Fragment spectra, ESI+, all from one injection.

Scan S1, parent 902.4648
DOMINANT (>20%): m/z 70.0656 [C4H8N+], 120.0809 [C8H10N+], 212.1034 [C9H14N3O3+], 229.1550 [C11H21N2O3+]
INTERMEDIATE (5-20%): m/z 86.0965 [C5H12N+], 167.0822 [C8H11N2O2+], 184.1088 [C8H14N3O2+], 195.0774 [C9H11N2O3+], 201.1241 [C9H17N2O3+], 332.1260 [C17H14N7O+], 350.1356, 440.2523
MINOR (<5%): m/z 207.1134, 217.0988
Identity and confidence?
Tentatively CCC(C)C(NC(=O)C1CCCN1C(=O)C(CC(N)=O)NC(=O)C1CCCN1C(=O)C(NC(=O)C(CC(=O)O)NC(=O)C(CO)NC(=O)C(N)Cc1ccccc1)C(C)CC)C(=O)O or a related isomer (C42H63N9O13, [M+H]+). Class: Peptidomimetics. Estimated probability 0.51. Retention time: 330 s.
Possible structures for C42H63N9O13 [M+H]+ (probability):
CCC(C)C(NC(=O)C1CCCN1C(=O)C(CC(N)=O)NC(=O)C1CCCN1C(=O)C(NC(=O)C(CC(=O)O)NC(=O)C(CO)NC(=O)C(N)Cc1ccccc1)C(C)CC)C(=O)O 0.28
CCC(C)C(NC(=O)C(CC(=O)O)NC(=O)C(CO)NC(=O)C(N)Cc1ccccc1)C(=O)N1CCCC1C(=O)NC(CC(N)=O)C(=O)N1CCCC1C(=O)NC(CC(C)C)C(=O)O (in silico) 0.03
other 0.69

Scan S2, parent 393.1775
DOMINANT (>20%): m/z 243.0880 [C12H11N4O2+], 378.1540 [C17H22N4O6+•], 393.1774 [precursor]
INTERMEDIATE (5-20%): m/z 295.1652 [C15H23N2O4+ (C3H2N2O2 lost)], 350.1713 [C17H24N3O5+ (HNCO lost)], 360.1440 [C17H20N4O5+•], 376.1497
MINOR (<5%): m/z 70.0655, 86.0965 [C5H12N+], 122.0966 [C8H12N+], 244.0952, 259.1197 [C13H15N4O2+], 306.1583, 375.1659
Which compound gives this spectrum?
Likely Cc1cc2c(cc1C)N(CC(O)C(O)C(O)CO)c1[nH]c(=O)[nH]c(=O)c1N2C (C18H24N4O6, [M+H]+). Estimated probability 0.72. Retention time: 333 s.
Possible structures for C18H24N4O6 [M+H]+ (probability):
Cc1cc2c(cc1C)N(CC(O)C(O)C(O)CO)c1[nH]c(=O)[nH]c(=O)c1N2C 0.72
other 0.28

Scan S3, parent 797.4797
DOMINANT (>20%): m/z 70.0656 [C4H8N+], 84.0448 [C4H6NO+], 86.0965 [C5H12N+], 101.0711 [C4H9N2O+], 197.1287 [C10H17N2O2+], 226.1190 [C10H16N3O3+]
INTERMEDIATE (5-20%): m/z 72.0813 [C4H10N+], 115.0867 [C5H11N2O+], 169.1342 [C9H17N2O+], 198.1241 [C9H16N3O2+], 214.1551 [C10H20N3O2+], 243.1339 [C11H19N2O4+], 325.1877 [C15H25N4O4+], 339.2036
Annotation?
Likely formula C37H64N8O11 ([M+H]+, ion C37H65N8O11+). Estimated probability 0.86. Retention time: 336 s.

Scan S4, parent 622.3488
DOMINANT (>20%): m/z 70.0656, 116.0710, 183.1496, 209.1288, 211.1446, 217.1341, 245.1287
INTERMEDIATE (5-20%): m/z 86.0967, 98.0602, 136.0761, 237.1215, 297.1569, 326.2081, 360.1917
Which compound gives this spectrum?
Small ions: 136.0761 C8H10NO+, 116.0710 C5H10NO2+, 98.0602 C5H8NO+, 86.0967 C5H12N+, 70.0656 C4H8N+. Formula: undetermined. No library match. Retention time: 336 s.

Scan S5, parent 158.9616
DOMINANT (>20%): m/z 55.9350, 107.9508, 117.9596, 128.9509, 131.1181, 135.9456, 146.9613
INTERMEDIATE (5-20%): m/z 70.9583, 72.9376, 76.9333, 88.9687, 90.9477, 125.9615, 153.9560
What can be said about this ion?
Likely inorganic or metal-containing ion. Estimated probability 0.80. Retention time: 337 s.

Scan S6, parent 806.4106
DOMINANT (>20%): m/z 70.0655 [C4H8N+], 120.0809 [C8H10N+], 217.1341 [C13H17N2O+], 245.1129 [C10H17N2O5+]
INTERMEDIATE (5-20%): m/z 141.1024 [C7H13N2O+], 169.0968 [C8H13N2O2+], 219.1496 [C13H19N2O+], 247.1430, 489.2339
MINOR (<5%): m/z 72.0813, 148.0607, 296.1608, 316.1664, 318.1832
What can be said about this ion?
Likely CC(NC(=O)C(NC(=O)C(N)Cc1ccccc1)C(C)C)C(=O)N1CCCC1C(=O)NC(Cc1ccccc1)C(=O)N1CCCC1C(=O)NC(CCC(=O)O)C(=O)O or a close isomer (C41H55N7O10, [M+H]+). Class: Carboxylic acids and derivatives. Estimated probability 0.74. Retention time: 337 s.
Possible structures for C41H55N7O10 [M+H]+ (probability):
CC(NC(=O)C(NC(=O)C(N)Cc1ccccc1)C(C)C)C(=O)N1CCCC1C(=O)NC(Cc1ccccc1)C(=O)N1CCCC1C(=O)NC(CCC(=O)O)C(=O)O 0.74
other 0.26

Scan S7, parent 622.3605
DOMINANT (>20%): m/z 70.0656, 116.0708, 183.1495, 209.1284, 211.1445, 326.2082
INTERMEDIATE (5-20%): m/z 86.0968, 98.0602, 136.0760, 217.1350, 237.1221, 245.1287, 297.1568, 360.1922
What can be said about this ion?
Small ions: 136.0760 C8H10NO+, 116.0708 C5H10NO2+, 98.0602 C5H8NO+, 86.0968 C5H12N+, 70.0656 C4H8N+. Formula: undetermined. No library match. Retention time: 338 s.

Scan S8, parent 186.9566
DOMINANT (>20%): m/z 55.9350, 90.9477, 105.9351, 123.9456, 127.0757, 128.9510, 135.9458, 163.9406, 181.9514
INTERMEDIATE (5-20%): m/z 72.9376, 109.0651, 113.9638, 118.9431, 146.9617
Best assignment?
Likely inorganic or metal-containing ion. Estimated probability 0.80. Retention time: 339 s.

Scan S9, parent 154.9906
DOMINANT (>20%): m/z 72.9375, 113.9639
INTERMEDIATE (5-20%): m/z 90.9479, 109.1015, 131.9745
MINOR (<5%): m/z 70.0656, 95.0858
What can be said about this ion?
Likely inorganic or metal-containing ion. Estimated probability 0.80. Retention time: 340 s.

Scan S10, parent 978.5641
DOMINANT (>20%): m/z 70.0656 [C4H8N+], 226.1183 [C10H16N3O3+], 229.1547 [C11H21N2O3+], 326.2082 [C16H28N3O4+], 340.1624 [C14H22N5O5+]
INTERMEDIATE (5-20%): m/z 101.9864, 115.0866 [C5H11N2O+], 198.1254, 221.8269, 243.1085, 322.3842, 385.0804, 453.2427, 949.7134
Annotation?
Ion formula probably C45H76N11O13+. Estimated probability 0.59. Retention time: 341 s.

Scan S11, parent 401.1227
DOMINANT (>20%): m/z 249.0762 [C13H13O5+]
INTERMEDIATE (5-20%): m/z 70.0657, 139.0393 [C7H7O3+], 221.0808 [C12H13O4+], 231.0653 [C13H11O4+], 259.0612 [C14H11O5+]
MINOR (<5%): m/z 72.0813, 86.0967, 109.0287 [C6H5O2+], 132.1023, 153.0547 [C8H9O3+], 161.0604, 167.0342, 203.0706
Annotation?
Ion formula probably C21H21O8+. Estimated probability 0.67. Retention time: 344 s.
Possible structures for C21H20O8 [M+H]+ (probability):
COc1cc(OC2OC(c3ccc(O)c(OC)c3)C3C(=O)C=C(O)C23)ccc1O 0.31
bis(4-formyl-2-methoxyphenyl) pentanedioate, COc1cc(C=O)ccc1OC(=O)CCCC(=O)Oc1ccc(C=O)cc1OC 0.05
other 0.64

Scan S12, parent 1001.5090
DOMINANT (>20%): m/z 70.0656 [C4H8N+], 120.0811 [C8H10N+], 136.0762 [C8H10NO+], 155.0817 [C7H11N2O2+], 183.1494 [C10H19N2O+], 230.1140 [C9H16N3O4+], 337.2237 [C17H29N4O3+]
INTERMEDIATE (5-20%): m/z 91.8888, 217.1341 [C13H17N2O+], 233.1287 [C13H17N2O2+], 240.1710 [C12H22N3O2+], 245.1291 [C14H17N2O2+], 252.1355 [C12H18N3O3+], 261.1230 [C14H17N2O3+]
Identity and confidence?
Tentatively CCC(C)C(NC(=O)C1CCCN1C(=O)CNC(=O)C1CCCN1C(=O)C(Cc1ccccc1)NC(=O)C1CCCN1C(=O)C(N)Cc1ccc(O)cc1)C(=O)N1CCCC1C(=O)NC(CC(N)=O)C(=O)O or a related isomer (C50H68N10O12, [M+H]+). Estimated probability 0.51. Retention time: 347 s.
Possible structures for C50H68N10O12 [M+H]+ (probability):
CCC(C)C(NC(=O)C1CCCN1C(=O)CNC(=O)C1CCCN1C(=O)C(Cc1ccccc1)NC(=O)C1CCCN1C(=O)C(N)Cc1ccc(O)cc1)C(=O)N1CCCC1C(=O)NC(CC(N)=O)C(=O)O 0.41
other 0.59

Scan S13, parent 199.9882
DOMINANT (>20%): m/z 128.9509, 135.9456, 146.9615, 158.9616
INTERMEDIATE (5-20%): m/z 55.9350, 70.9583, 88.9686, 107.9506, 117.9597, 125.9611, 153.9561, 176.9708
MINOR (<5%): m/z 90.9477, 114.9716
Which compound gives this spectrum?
Likely inorganic or metal-containing ion. Estimated probability 0.80. Retention time: 352 s.

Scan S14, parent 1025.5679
DOMINANT (>20%): m/z 70.0656 [C4H8N+], 98.0602 [C5H8NO+], 120.0810 [C8H10N+], 126.0551 [C6H8NO2+], 217.1339 [C13H17N2O+], 245.1297 [C14H17N2O2+], 342.1818 [C19H24N3O3+]
INTERMEDIATE (5-20%): m/z 72.0812 [C4H10N+], 86.0966 [C5H12N+], 148.0607 [C5H10NO4+], 167.1181 [C9H15N2O+], 171.1496 [C9H19N2O+], 195.1132 [C10H15N2O2+], 245.1118
What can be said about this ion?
Ion formula probably C50H77N10O13+. Estimated probability 0.75. Retention time: 352 s.

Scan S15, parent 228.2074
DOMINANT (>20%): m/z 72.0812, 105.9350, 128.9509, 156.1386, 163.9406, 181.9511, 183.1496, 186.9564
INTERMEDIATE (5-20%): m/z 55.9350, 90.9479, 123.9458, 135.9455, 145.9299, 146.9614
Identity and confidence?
Ion formula probably C12H26N3O+. This scan alone may not settle the call. Some main peaks are unassigned, so the spectrum may be mixed. Retention time: 355 s.

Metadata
Organism or sample type: Flavonifractor plautii
MS platform: Q Exactive
Study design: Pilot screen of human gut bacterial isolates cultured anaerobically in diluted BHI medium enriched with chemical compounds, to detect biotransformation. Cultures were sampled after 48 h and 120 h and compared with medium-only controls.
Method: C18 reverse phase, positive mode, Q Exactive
Setting: anaerobic culture
Extract: methanol-water (1:1)
Time: 48 h
Medium: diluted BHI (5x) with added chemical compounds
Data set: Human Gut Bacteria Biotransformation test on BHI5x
